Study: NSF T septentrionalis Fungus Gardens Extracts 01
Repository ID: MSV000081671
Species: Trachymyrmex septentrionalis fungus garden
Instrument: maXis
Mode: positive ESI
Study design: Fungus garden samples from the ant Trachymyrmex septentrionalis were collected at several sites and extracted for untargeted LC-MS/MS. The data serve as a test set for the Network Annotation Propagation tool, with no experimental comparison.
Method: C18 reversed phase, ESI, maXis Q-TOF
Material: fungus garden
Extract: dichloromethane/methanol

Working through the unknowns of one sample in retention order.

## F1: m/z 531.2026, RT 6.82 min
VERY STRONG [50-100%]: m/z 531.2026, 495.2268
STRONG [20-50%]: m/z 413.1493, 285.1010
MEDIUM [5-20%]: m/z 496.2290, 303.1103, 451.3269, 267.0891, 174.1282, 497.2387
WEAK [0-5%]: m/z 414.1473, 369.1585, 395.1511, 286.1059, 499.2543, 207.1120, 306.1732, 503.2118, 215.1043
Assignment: Neutral losses: HCl to 495.2268. No formula scored well. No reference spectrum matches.

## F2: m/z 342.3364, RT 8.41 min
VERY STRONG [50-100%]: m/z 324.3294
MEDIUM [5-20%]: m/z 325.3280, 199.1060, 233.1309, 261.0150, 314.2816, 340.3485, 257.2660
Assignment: Ion formula probably C21H44NO2+.

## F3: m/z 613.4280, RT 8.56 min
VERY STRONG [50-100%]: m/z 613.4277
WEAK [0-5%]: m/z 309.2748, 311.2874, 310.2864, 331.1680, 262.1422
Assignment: C32H62NaO9+; most likely C32H62O9 as [M+Na]+. No structure assigned. Another ion of the same compound would help confirm this.
Fragment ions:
- 309.2748 = C18H38NaO2+
- 613.4277 = C32H62NaO9+ (precursor)
